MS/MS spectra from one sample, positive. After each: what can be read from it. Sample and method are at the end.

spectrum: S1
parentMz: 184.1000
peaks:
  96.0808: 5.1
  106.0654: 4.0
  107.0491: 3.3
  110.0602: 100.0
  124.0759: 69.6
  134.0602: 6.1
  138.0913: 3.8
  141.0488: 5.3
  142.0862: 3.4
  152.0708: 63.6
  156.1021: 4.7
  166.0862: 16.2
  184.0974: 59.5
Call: Formula: undetermined. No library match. Eluted at 212 s.

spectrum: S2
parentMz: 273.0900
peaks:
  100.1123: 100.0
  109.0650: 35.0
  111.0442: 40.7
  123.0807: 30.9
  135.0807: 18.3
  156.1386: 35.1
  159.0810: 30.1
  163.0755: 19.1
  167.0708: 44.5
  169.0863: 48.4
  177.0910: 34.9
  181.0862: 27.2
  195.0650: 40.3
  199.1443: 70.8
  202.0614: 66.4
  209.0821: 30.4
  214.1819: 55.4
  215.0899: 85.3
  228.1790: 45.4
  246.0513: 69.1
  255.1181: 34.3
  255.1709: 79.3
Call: By mass alone: 169.0863 C9H13O3+, 167.0708 C9H11O3+, 135.0807 C9H11O+, 123.0807 C8H11O+, 111.0442 C6H7O2+, 109.0650 C7H9O+, 100.1123 C6H14N+. Formula: undetermined. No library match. Eluted at 221 s.

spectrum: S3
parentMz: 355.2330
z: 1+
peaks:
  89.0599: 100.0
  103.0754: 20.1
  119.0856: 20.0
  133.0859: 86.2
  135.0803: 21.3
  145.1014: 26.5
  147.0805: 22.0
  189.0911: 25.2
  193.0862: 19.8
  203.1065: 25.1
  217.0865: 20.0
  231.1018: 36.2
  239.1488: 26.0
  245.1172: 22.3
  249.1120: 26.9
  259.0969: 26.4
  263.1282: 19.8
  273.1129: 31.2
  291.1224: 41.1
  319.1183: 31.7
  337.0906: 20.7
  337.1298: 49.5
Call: C16H35O8+; most likely C16H34O8 as [M+H]+. No structure assigned. Eluted at 256 s.

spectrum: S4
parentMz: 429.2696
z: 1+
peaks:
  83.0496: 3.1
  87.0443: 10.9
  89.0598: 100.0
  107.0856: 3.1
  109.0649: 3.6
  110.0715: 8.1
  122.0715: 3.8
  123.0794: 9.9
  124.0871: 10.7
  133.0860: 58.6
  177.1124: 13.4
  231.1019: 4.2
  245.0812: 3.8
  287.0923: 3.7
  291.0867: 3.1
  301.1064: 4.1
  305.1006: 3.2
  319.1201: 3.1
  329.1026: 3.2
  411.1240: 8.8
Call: C19H41O10+; most likely C19H40O10 as [M+H]+. No structure assigned. Likely class: Organooxygen compounds. (p = 0.79). Eluted at 253 s.
Assigned peaks: 87.0443 = C4H7O2+ | 89.0598 = C4H9O2+ | 133.0860 = C6H13O3+ | 177.1124 = C8H17O4+ | 231.1019 = C14H15O3+
Ranked candidates for C19H40O10 [M+H]+: 0.13 CC(O)COCCOCCOCCOCCOCCOCCOCCOCCO | 0.06 CC(CO)OCCOCCOCCOCCOCCOCCOCCOCCO (in silico) | 0.04 OCCCOCCOCCOCCOCCOCCOCCOCCOCCO (in silico) | 0.04 nonaethylene glycol monomethyl ether, COCCOCCOCCOCCOCCOCCOCCOCCOCCO | 0.73 none of these

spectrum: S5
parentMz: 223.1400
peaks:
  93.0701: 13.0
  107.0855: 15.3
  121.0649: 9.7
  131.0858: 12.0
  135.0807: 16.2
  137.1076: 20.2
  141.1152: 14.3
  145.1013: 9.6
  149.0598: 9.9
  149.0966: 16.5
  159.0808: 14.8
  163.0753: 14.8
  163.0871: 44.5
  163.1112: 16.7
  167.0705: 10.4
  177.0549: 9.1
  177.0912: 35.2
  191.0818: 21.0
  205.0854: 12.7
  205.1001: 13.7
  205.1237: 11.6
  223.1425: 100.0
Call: Formula: undetermined. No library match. Eluted at 218 s.

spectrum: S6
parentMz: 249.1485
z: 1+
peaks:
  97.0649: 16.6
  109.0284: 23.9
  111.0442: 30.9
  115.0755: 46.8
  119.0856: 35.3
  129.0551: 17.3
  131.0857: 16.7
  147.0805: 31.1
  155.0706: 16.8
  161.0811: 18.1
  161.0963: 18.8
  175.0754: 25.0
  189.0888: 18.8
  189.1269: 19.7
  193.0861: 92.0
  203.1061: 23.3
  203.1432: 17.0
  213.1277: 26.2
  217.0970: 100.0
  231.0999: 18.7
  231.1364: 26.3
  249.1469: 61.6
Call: Mass differences fit 2 H2O to 213.1277, C2H6O to 203.1061, C4H8 to 193.0861, C2H4O2 to 189.1269. By mass alone: 155.0706 C8H11O3+, 131.0857 C10H11+, 129.0551 C6H9O3+, 119.0856 C9H11+, 115.0755 C6H11O2+, 111.0442 C6H7O2+, 109.0284 C6H5O2+, 97.0649 C6H9O+. Formula: undetermined. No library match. Eluted at 288 s.

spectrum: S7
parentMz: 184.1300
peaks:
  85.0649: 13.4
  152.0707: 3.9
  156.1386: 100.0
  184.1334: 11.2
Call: Formula: undetermined. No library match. Eluted at 226 s.

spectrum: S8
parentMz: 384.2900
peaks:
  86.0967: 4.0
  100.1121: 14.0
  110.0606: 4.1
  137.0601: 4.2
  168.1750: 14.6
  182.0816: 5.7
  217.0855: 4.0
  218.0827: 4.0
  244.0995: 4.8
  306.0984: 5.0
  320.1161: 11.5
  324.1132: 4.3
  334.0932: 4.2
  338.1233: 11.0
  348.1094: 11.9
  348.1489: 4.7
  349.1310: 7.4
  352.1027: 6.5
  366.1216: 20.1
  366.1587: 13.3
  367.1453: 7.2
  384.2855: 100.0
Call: By mass alone: 168.1750 C11H22N+, 137.0601 C8H9O2+, 110.0606 C6H8NO+, 100.1121 C6H14N+, 86.0967 C5H12N+. Commonly read as 86.0967 (leucine or isoleucine immonium), though other structures fit. Formula: undetermined. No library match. Eluted at 213 s.

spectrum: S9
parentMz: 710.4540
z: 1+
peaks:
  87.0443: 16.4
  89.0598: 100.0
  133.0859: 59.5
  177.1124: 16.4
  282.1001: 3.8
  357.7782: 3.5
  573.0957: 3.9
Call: C31H68NO16+; most likely C31H64O16 as [M+NH4]+. No structure assigned. (p = 0.86). Eluted at 309 s.
Assigned peaks: 87.0443 = C4H7O2+ | 89.0598 = C4H9O2+ | 133.0859 = C6H13O3+ | 177.1124 = C8H17O4+
Ranked candidates for C31H64O16 [M+NH4]+: 0.15 COCCOCCOCCOCCOCCOCCOCCOCCOCCOCCOCCOCCOCCOCCOCCO | 0.03 OCCOCCOCCOCCOCCOCCOCCCOCCOCCOCCOCCOCCOCCOCCOCCO (in silico) | 0.03 CC(COCCOCCOCCOCCOCCOCCOCCO)OCCOCCOCCOCCOCCOCCOCCO (in silico) | 0.03 OCCOCCOCCOCCOCCOCCOCCOCCCOCCOCCOCCOCCOCCOCCOCCO (in silico) | 0.76 none of these

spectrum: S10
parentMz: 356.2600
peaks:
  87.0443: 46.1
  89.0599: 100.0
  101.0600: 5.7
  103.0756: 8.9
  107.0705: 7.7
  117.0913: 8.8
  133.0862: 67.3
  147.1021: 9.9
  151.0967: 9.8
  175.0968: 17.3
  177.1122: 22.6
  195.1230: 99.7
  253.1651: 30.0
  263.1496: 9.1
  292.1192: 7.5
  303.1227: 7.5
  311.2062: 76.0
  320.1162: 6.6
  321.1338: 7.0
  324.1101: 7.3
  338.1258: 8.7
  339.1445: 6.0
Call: By mass alone: 151.0967 C6H15O4+, 147.1021 C7H15O3+, 133.0862 C6H13O3+, 117.0913 C6H13O2+, 107.0705 C4H11O3+, 103.0756 C5H11O2+, 101.0600 C5H9O2+, 89.0599 C4H9O2+, 87.0443 C4H7O2+. Commonly read as 133.0862 (polyethylene glycol unit), 89.0599 (polyethylene glycol unit), though other structures fit. Formula: undetermined. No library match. Eluted at 237 s.

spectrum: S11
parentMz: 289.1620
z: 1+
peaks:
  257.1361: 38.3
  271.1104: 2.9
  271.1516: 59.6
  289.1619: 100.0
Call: Tentatively 2,5,8,11,14,17-Hexaoxaoctadecane, COCCOCCOCCOCCOCCOC or a related isomer (C12H26O6, [M+Na]+). Another ion of the same compound would help confirm this. (p = 0.58). Eluted at 248 s.
Assigned peaks: 257.1361 = C11H22NaO5+ (CH4O lost) | 271.1516 = C12H24NaO5+ (H2O lost) | 289.1619 = precursor

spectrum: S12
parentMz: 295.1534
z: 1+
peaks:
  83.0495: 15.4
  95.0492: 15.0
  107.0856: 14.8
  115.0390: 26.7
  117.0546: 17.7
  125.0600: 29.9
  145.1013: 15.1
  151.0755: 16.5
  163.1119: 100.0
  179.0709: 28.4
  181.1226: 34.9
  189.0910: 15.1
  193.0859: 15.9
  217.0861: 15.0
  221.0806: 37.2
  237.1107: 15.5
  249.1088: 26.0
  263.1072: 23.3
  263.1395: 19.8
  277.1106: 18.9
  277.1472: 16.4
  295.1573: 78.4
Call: Mass differences fit C5H8O4 to 163.1119. By mass alone: 163.1119 C11H15O+, 145.1013 C11H13+, 125.0600 C7H9O2+, 117.0546 C5H9O3+, 115.0390 C5H7O3+, 107.0856 C8H11+, 95.0492 C6H7O+, 83.0495 C5H7O+. Tentative formulas, best first: C16H23O5+, score 0.21. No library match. Eluted at 240 s.

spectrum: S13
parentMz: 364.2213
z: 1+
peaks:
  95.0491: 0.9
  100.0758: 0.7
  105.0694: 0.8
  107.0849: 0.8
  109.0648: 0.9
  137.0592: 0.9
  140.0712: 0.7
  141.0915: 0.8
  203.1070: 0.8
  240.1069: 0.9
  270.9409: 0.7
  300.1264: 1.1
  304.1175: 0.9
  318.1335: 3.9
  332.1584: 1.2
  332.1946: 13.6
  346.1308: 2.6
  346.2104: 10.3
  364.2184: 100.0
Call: Mass differences fit H2O to 346.2104, CH4O to 332.1946. By mass alone: 141.0915 C8H13O2+, 109.0648 C7H9O+, 105.0694 C8H9+, 100.0758 C5H10NO+, 95.0491 C6H7O+. Formula: undetermined. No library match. Eluted at 258 s.

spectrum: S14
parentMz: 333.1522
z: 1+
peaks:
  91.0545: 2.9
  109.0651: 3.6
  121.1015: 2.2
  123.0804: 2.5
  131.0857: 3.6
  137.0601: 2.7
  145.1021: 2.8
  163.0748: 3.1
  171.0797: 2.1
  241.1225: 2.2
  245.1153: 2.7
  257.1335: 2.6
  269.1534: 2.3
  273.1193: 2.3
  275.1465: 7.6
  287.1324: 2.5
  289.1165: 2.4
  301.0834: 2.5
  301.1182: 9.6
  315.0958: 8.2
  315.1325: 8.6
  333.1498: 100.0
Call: By mass alone: 137.0601 C8H9O2+, 131.0857 C10H11+, 123.0804 C8H11O+, 121.1015 C9H13+, 109.0651 C7H9O+, 91.0545 C7H7+. Commonly read as 91.0545 (benzyl or tropylium), though other structures fit. Formula: undetermined. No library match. Eluted at 214 s.

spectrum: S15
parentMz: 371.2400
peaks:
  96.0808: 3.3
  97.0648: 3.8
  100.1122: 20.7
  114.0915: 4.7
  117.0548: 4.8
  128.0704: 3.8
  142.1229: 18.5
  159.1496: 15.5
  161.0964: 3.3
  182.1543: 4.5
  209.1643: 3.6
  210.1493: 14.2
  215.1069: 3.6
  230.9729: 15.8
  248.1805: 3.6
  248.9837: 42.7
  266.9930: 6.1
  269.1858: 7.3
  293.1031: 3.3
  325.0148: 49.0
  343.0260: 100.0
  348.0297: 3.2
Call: By mass alone: 159.1496 C8H19N2O+, 142.1229 C8H16NO+, 100.1122 C6H14N+. Formula: undetermined. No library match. Eluted at 311 s.

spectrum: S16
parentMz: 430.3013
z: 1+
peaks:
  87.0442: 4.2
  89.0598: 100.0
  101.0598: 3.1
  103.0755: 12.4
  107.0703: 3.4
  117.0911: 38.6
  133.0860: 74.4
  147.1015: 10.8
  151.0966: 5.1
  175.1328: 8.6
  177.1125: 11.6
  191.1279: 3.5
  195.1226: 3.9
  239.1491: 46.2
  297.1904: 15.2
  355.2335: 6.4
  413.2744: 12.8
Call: C19H44NO9+; most likely C19H40O9 as [M+NH4]+. No structure assigned. Likely class: Organooxygen compounds. (p = 0.77). Eluted at 295 s.
Assigned peaks: 87.0442 = C4H7O2+ | 89.0598 = C4H9O2+ | 103.0755 = C5H11O2+ | 117.0911 = C6H13O2+ | 133.0860 = C6H13O3+ | 147.1015 = C7H15O3+ | 151.0966 = C6H15O4+ | 175.1328 = C9H19O3+ | 177.1125 = C8H17O4+ | 239.1491 = C10H23O6+ | 297.1904 = C13H29O7+ | 355.2335 = C16H35O8+ (C3H9NO lost) | 413.2744 = C19H41O9+ (NH3 lost)

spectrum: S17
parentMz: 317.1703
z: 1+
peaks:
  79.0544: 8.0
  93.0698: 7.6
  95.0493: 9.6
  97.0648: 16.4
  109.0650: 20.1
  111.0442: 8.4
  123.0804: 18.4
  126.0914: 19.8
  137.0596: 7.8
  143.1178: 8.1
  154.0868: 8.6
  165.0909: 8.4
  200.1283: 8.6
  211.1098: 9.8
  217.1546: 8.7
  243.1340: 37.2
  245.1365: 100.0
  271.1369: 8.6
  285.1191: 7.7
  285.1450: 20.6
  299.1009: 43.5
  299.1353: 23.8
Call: Tentative composition C14H25N2O6+. A better scan would help confirm this. Eluted at 251 s.

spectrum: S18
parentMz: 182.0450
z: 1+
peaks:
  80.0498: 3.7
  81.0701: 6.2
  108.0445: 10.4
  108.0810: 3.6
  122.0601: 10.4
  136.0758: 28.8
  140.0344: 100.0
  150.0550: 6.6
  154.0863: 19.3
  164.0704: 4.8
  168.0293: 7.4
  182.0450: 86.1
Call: Tentatively COC(=O)c1cccc(C(=O)O)n1 (C8H7NO4, [M+H]+). Likely class: Pyridines and derivatives. (p = 0.70). Eluted at 211 s.
Assigned peaks: 108.0445 = C6H6NO+ (C2H2O3 lost) | 140.0344 = C6H6NO3+ (C2H2O lost) | 168.0293 = C7H6NO4+ (CH2 lost) | 182.0450 = precursor
Ranked candidates for C8H7NO4 [M+H]+: 0.70 COC(=O)c1cccc(C(=O)O)n1 | 0.30 none of these

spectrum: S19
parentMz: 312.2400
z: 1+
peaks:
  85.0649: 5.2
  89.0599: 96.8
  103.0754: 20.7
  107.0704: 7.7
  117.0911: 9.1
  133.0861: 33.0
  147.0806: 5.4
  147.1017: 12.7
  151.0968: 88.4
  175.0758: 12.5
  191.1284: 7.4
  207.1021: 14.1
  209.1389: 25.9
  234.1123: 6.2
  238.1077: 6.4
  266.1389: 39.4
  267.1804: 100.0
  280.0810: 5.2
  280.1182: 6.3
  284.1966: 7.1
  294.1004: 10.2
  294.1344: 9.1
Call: By mass alone: 151.0968 C6H15O4+, 107.0704 C4H11O3+, 103.0754 C5H11O2+, 89.0599 C4H9O2+, 85.0649 C5H9O+. Commonly read as 89.0599 (polyethylene glycol unit), though other structures fit. Formula: undetermined. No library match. Eluted at 215 s.

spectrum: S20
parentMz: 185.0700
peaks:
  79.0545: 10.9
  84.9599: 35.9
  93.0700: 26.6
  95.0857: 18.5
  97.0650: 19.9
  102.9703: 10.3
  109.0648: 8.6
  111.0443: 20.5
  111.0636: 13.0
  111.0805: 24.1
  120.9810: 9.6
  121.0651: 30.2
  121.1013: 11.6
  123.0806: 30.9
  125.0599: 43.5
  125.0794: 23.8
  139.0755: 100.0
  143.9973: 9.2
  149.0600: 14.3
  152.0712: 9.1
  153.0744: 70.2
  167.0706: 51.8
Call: By mass alone: 152.0712 C8H10NO2+, 125.0599 C7H9O2+, 121.0651 C8H9O+, 111.0805 C7H11O+, 111.0443 C6H7O2+, 109.0648 C7H9O+, 93.0700 C7H9+, 79.0545 C6H7+. Formula: undetermined. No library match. Eluted at 220 s.

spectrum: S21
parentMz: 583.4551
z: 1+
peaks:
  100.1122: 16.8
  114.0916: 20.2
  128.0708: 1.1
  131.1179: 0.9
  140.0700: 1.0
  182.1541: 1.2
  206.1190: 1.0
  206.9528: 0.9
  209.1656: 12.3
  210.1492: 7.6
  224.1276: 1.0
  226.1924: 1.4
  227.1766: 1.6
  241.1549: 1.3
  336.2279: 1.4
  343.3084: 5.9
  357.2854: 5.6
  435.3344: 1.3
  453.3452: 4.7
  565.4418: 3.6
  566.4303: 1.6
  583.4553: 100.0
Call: C30H59N6O5+; most likely C30H58N6O5 as [M+H]+. No structure assigned. Likely class: Carboxylic acids and derivatives. (p = 0.85). Eluted at 235 s.
Assigned peaks: 100.1122 = C6H14N+ | 114.0916 = C6H12NO+ | 128.0708 = C6H10NO2+ | 131.1179 = C6H15N2O+ | 140.0700 = C7H10NO2+ | 182.1541 = C11H20NO+ | 209.1656 = C12H21N2O+ | 210.1492 = C12H20NO2+ | 224.1276 = C12H18NO3+ | 226.1924 = C12H24N3O+ | 227.1766 = C12H23N2O2+ | 241.1549 = C12H21N2O3+ | 336.2279 = C18H30N3O3+ | 357.2854 = C18H37N4O3+ | 435.3344 = C24H43N4O3+ | 583.4553 = precursor

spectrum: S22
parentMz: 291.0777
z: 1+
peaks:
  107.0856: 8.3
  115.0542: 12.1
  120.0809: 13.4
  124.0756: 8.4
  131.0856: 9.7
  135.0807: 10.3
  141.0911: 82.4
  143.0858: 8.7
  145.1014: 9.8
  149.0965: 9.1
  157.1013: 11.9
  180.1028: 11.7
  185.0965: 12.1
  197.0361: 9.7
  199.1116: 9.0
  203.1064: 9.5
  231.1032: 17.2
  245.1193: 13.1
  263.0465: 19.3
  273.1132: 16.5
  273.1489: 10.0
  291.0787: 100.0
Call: Mass differences fit C2H4 to 263.0465. By mass alone: 157.1013 C12H13+, 149.0965 C10H13O+, 145.1014 C11H13+, 143.0858 C11H11+, 135.0807 C9H11O+, 131.0856 C10H11+, 115.0542 C9H7+, 107.0856 C8H11+. Tentative formulas, best first: C15H16O4P+, score 0.37. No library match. Eluted at 312 s.

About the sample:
Organism or sample type: Pseudo-nitzschia delicatissima
MS platform: Q-Exactive
Preparation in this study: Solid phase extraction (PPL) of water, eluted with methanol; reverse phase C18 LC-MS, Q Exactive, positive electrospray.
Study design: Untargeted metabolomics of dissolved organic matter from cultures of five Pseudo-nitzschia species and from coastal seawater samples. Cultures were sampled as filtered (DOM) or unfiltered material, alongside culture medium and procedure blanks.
Sample: extract: filtered (DOM); material: culture dissolved organic matter
Dataset: Pseudonitzschia Metabolomes
